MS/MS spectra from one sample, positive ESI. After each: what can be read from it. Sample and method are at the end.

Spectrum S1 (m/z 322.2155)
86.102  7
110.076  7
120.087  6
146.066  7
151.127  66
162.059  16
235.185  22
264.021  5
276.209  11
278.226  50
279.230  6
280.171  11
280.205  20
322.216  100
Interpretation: Precursor loses C2H2O to 280.205, C3H6 to 280.171, CO2 to 278.226, CH2O2 to 276.209. Retention 2.8 min.

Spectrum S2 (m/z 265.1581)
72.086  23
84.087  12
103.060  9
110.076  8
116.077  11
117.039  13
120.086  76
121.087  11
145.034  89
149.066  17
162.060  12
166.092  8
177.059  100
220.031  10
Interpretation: Ion C14H21N2O3+, likely [M+H]+ of C14H20N2O3; structure open. Some main peaks are unassigned, so the spectrum may be mixed. Retention 2.8 min.

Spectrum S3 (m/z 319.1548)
132.050  6
140.087  5
150.060  5
151.128  8
173.133  6
231.081  28
233.143  12
259.123  36 C13H15N4O2+ (loss of CH4N2O)
277.133  100 C13H17N4O3+ (loss of CH2N2)
278.138  11
278.227  8
284.117  19 C14H14N5O2+ (loss of H2O + NH3)
302.128  30 C14H16N5O3+ (loss of NH3)
319.152  13 C14H19N6O3+ precursor
Interpretation: Ion formula probably C14H19N6O3+. This scan alone may not settle the call. Estimated probability 0.72. Retention 2.9 min.

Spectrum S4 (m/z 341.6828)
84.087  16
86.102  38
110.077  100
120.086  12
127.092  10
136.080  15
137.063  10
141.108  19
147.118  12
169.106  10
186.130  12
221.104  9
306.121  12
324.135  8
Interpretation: No annotation. Retention 2.9 min.

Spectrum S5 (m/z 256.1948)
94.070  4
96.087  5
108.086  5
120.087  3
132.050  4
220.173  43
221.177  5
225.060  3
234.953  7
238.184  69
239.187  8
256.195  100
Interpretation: Precursor loses H2O to 238.184, 2 H2O to 220.173. Retention 3.0 min.

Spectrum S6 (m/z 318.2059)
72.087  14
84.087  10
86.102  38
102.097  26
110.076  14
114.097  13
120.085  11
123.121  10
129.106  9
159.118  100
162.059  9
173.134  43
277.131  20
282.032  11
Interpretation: Ion formula probably C14H28N3O5+. This scan alone may not settle the call. Retention 3.0 min.

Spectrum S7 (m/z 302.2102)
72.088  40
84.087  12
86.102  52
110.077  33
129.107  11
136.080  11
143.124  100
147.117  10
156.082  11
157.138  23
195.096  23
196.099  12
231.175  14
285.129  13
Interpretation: Ion formula probably C14H28N3O4+. Some main peaks are unassigned, so the spectrum may be mixed. Retention 3.0 min.

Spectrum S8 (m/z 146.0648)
91.060  13 C4H11S+ (loss of C2HNO)
105.049  8
117.062  9
118.069  5 C5H12NS+ (loss of CO)
128.055  100 C6H10NS+ (loss of H2O)
129.051  38
146.065  41 C6H12NOS+ precursor
Interpretation: Ion C6H12NOS+, likely [M+H]+ of C6H11NOS; structure open. This scan alone may not settle the call. Estimated probability 0.71. Retention 3.0 min.

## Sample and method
Organism or sample type: Mus musculus
Mass spectrometer: impact
Run details: treatment: Trypanosoma cruzi infection (CL+Luc); material: feces; time: day 21 post-infection; health: Chagas disease (infected); infection phase: post; latitude and longitude as deposited: 32.84 N, 117.26 W; method: LC-MS C18 positive ESI, maXis Impact; extract: 50% methanol
Tags: Chagas, fecal, Trypanosoma cruzi
Accession: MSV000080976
